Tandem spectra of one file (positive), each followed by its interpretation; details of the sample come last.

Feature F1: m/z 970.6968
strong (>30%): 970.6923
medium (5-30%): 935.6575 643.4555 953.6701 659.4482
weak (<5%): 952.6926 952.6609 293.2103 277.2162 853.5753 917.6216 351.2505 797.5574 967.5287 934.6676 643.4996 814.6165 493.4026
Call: Mass differences fit NH3 to 953.6701, H2O to 952.6926. No confident formula. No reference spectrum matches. It comes off at 318 s.

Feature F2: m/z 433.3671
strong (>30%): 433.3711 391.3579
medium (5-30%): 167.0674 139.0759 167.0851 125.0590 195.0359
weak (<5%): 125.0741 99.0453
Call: Best ion formula, uncertain: C28H49O3+. It comes off at 369 s.
Annotated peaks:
  125.0590 = C7H9O2+
  139.0759 = C8H11O2+
  167.0851 = C13H11+
  391.3579 = C26H47O2+
  433.3711 = C28H49O3+ precursor
Structure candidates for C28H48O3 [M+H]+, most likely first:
  6% Cc1c(C)c2c(c(O)c1O)CCC(C)(CCCC(C)CCCC(C)CCCC(C)C)O2
  5% COc1cc2c(c(C)c1O)OC(C)(CCCC(C)CCCC(C)CCCC(C)C)CC2
  89% none of these

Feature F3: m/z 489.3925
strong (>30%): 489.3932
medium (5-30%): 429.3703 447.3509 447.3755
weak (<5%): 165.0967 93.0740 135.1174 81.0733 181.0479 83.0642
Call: Best ion formula, uncertain: C31H53O4+. It comes off at 317 s.

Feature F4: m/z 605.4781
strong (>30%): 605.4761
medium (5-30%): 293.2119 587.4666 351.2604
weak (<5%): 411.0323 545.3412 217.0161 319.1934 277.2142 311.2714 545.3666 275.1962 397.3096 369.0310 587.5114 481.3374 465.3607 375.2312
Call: Best ion formula, uncertain: C37H65O6+. It comes off at 314 s.
Annotated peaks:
  293.2119 = C18H29O3+
  319.1934 = C19H27O4+
  465.3607 = C28H49O5+
  587.4666 = C37H63O5+
  605.4761 = C37H65O6+ precursor
Structure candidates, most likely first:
  30% Squamostatin-D, CCCCCCCCCCC(O)C1CCC(C(O)CCC(O)C2CCC(CCCCCCCCCC3=CC(C)OC3=O)O2)O1 as [M+H-H2O]+
  10% CCCCCCCCCCC(O)C1CCC(C2CCC(C3CCC(CCCCCCCCCC4=CC(C)OC4=O)O3)O2)O1 as [M+H]+
  60% none of these

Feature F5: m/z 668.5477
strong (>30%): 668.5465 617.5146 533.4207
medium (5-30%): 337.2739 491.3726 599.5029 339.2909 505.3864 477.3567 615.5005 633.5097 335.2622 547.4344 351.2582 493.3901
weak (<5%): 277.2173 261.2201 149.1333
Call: Best ion formula, uncertain: C39H74NO7+. This scan alone may not settle the call. It comes off at 345 s.

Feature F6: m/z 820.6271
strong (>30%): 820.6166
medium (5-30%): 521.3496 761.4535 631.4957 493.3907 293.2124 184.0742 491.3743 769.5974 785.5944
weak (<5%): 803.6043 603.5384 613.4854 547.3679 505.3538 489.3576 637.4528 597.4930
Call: Mass differences fit NH3 to 803.6043, H2O + NH3 to 785.5944. No confident formula. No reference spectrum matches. It comes off at 371 s.

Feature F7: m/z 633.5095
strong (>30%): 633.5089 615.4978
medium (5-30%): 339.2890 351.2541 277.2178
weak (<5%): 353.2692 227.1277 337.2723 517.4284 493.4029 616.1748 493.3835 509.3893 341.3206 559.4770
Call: Best ion formula, uncertain: C39H69O6+. It comes off at 356 s.
Annotated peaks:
  277.2178 = C18H29O2+
  339.2890 = C21H39O3+
  351.2541 = C21H35O4+
  353.2692 = C21H37O4+
  615.4978 = C39H67O5+
  633.5089 = C39H69O6+ precursor

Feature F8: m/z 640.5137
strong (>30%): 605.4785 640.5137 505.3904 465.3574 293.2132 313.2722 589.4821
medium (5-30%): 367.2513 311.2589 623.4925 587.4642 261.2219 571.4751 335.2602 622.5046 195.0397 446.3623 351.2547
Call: Ion C37H70NO7+, likely [M+NH4]+ of C37H66O7; structure open. It comes off at 314 s.
Annotated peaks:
  261.2219 = C18H29O+
  293.2132 = C18H29O3+
  311.2589 = C19H35O3+
  335.2602 = C21H35O3+
  351.2547 = C21H35O4+
  367.2513 = C21H35O5+
  465.3574 = C28H49O5+
  605.4785 = C37H65O6+
  622.5046 = C37H68NO6+
  623.4925 = C37H67O7+
  640.5137 = C37H70NO7+ precursor

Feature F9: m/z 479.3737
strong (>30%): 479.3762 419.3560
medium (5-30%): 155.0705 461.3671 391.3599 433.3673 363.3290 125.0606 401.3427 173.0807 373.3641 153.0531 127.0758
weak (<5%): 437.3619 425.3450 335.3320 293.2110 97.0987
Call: Ion C29H51O5+, likely [M+H]+ of C29H50O5; structure open. It comes off at 344 s.
Annotated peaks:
  125.0606 = C7H9O2+
  127.0758 = C7H11O2+
  155.0705 = C8H11O3+
  173.0807 = C8H13O4+
  293.2110 = C18H29O3+
  335.3320 = C23H43O+
  363.3290 = C24H43O2+
  391.3599 = C26H47O2+
  401.3427 = C27H45O2+
  419.3560 = C27H47O3+
  425.3450 = C29H45O2+
  433.3673 = C28H49O3+
  437.3619 = C27H49O4+
  479.3762 = C29H51O5+ precursor

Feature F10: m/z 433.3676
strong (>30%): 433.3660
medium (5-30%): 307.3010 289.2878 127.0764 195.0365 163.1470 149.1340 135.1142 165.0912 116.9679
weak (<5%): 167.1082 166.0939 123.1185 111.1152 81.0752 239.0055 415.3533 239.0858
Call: Best ion formula, uncertain: C28H49O3+. It comes off at 329 s.

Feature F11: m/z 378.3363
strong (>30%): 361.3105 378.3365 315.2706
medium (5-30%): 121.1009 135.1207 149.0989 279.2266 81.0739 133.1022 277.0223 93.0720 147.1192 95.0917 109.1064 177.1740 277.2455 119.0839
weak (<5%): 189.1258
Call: Best ion formula, uncertain: C24H44NO2+. This scan alone may not settle the call. It comes off at 317 s.
Annotated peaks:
  121.1009 = C9H13+
  133.1022 = C10H13+
  315.2706 = C22H35O+
  361.3105 = C24H41O2+
  378.3365 = C24H44NO2+ precursor

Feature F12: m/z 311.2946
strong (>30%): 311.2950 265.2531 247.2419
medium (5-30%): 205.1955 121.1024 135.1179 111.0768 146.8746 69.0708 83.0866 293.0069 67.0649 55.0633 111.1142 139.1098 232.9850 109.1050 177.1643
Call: Ion C20H39O2+, likely [M+H]+ of C20H38O2; structure open. Class: Fatty Acyls. It comes off at 322 s.
Annotated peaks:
  69.0708 = C5H9+
  83.0866 = C6H11+
  121.1024 = C9H13+
  135.1179 = C10H15+
  247.2419 = C18H31+
  265.2531 = C18H33O+
  311.2950 = C20H39O2+ precursor

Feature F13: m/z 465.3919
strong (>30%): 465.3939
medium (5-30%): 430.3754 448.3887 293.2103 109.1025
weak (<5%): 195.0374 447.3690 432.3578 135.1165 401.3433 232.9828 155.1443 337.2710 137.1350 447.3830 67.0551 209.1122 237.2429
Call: Fragments with one fitting formula: 155.1443 C10H19O+, 135.1165 C10H15+, 109.1025 C8H13+, 67.0551 C5H7+. No confident formula. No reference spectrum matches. It comes off at 334 s.

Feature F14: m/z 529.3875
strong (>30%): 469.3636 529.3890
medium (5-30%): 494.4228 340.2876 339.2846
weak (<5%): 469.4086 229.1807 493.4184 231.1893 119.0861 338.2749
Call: Best ion formula, uncertain: C31H54NaO5+. It comes off at 345 s.
Annotated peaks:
  469.3636 = C29H50NaO3+
  529.3890 = C31H54NaO5+ precursor

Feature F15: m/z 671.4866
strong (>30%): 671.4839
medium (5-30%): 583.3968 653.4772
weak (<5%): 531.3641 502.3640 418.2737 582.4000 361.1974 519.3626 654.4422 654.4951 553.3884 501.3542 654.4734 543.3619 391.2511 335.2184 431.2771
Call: Best ion formula, uncertain: C39H68NaO7+. It comes off at 326 s.
Annotated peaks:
  391.2511 = C23H35O5+
  418.2737 = C25H38O5+•
  501.3542 = C29H50NaO5+
  531.3641 = C30H52NaO6+
  553.3884 = C33H54NaO5+
  583.3968 = C34H56NaO6+
  653.4772 = C39H66NaO6+
  671.4839 = C39H68NaO7+ precursor

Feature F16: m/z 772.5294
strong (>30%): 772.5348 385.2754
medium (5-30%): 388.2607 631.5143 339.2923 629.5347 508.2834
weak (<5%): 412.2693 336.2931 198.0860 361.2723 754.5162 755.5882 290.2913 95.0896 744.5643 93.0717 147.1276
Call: Likely the lipid PE O-40:9 (C45H74NO7P, [M+H]+). It comes off at 376 s.
Annotated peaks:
  361.2723 = C23H37O3+
  385.2754 = C25H37O3+
  388.2607 = C20H39NO4P+
  508.2834 = C27H43NO6P+
  631.5143 = C43H67O3+
  754.5162 = C45H73NO6P+
  772.5348 = C45H75NO7P+ precursor

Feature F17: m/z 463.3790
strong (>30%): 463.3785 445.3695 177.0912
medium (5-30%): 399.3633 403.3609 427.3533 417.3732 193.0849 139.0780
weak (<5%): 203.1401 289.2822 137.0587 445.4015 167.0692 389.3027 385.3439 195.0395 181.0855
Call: Ion C29H51O4+, likely [M+H]+ of C29H50O4; structure open. It comes off at 322 s.
Annotated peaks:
  177.0912 = C11H13O2+
  399.3633 = C28H47O+
  403.3609 = C27H47O2+
  417.3732 = C28H49O2+
  445.3695 = C29H49O3+
  463.3785 = C29H51O4+ precursor
Structure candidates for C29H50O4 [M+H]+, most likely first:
  12% CC1=C(C)C(=O)C2(CCC(C)(O)CCCC(C)CCCC(C)CCCC(C)C)OC2(C)C1=O
  11% Alpha-Tocospiro A, CC(=O)C1(O)C(C)=C(C)C(=O)C12CCC(C)(CCCC(C)CCCC(C)CCCC(C)C)O2
  11% CC1=C(CCC(C)(O)CCCC(C)CCCC(C)CCCC(C)C)C(=O)C2(C)OC2(C)C1=O
  5% CC(=O)C12OC(C)(CCCC(C)CCCC(C)CCCC(C)C)CCC1(O)C(=O)C(C)=C2C
  3% CC1=C2CCC(C)(CCCC(C)CCCC(C)CCCC(C)C)OC23OC3(C)C(C)(O)C1=O
  58% none of these

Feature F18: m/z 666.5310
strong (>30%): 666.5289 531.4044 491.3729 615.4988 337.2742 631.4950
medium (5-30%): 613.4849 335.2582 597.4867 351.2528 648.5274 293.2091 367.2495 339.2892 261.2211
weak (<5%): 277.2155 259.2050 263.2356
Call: Best ion formula, uncertain: C39H72NO7+. This scan alone may not settle the call. It comes off at 326 s.
Annotated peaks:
  261.2211 = C18H29O+
  277.2155 = C18H29O2+
  335.2582 = C21H35O3+
  337.2742 = C21H37O3+
  339.2892 = C21H39O3+
  351.2528 = C21H35O4+
  367.2495 = C21H35O5+
  491.3729 = C30H51O5+
  613.4849 = C39H65O5+
  631.4950 = C39H67O6+
  666.5289 = C39H72NO7+ precursor

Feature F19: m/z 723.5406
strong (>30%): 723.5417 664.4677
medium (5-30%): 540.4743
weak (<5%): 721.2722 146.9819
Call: A weak lead: SM 34:2;O2, C39H77N2O6P, [M+Na]+. It comes off at 320 s.
Annotated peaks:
  664.4677 = C36H68NNaO6P+
  723.5417 = C39H77N2NaO6P+ precursor

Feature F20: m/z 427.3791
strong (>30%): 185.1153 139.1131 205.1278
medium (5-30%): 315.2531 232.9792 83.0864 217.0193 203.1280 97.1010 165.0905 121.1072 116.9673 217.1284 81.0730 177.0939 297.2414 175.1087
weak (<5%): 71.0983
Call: Best ion formula, uncertain: C26H51O4+. It comes off at 332 s.

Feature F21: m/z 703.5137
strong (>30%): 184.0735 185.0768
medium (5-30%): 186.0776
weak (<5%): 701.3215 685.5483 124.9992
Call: Likely the lipid PC 30:2 (C38H72NO8P, [M+H]+). What was isolated is the M+1 isotope of that ion. It comes off at 320 s.

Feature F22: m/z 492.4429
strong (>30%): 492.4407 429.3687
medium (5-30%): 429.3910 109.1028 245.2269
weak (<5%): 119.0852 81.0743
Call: Best ion formula, uncertain: C31H58NO3+. This scan alone may not settle the call. It comes off at 332 s.

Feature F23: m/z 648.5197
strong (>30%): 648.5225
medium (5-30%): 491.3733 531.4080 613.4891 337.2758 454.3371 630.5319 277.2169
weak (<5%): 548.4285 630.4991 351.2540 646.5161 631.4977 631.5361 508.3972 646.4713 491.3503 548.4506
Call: Best ion formula, uncertain: C39H70NO6+. Another ion of the same compound would help confirm this. It comes off at 325 s.
Annotated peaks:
  277.2169 = C18H29O2+
  337.2758 = C21H37O3+
  351.2540 = C21H35O4+
  491.3733 = C30H51O5+
  531.4080 = C33H55O5+
  548.4506 = C37H58NO2+
  631.4977 = C39H67O6+

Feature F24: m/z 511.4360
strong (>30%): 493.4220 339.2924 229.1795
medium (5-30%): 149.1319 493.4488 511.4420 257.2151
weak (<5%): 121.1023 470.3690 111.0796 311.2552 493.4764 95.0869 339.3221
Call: Composition C31H59O5+; not identified further. This scan alone may not settle the call. It comes off at 377 s.

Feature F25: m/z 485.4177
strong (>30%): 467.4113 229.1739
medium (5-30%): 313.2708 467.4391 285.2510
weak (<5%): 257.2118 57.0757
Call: Best ion formula, uncertain: C29H57O5+. Another ion of the same compound would help confirm this. It comes off at 370 s.
Annotated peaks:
  467.4113 = C29H55O4+

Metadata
Study organism: Homo sapiens/Rattus norvegicus
Study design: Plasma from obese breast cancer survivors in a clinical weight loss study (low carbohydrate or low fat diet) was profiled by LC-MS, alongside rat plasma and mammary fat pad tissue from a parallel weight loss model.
Method: QTOF positive mode
Title: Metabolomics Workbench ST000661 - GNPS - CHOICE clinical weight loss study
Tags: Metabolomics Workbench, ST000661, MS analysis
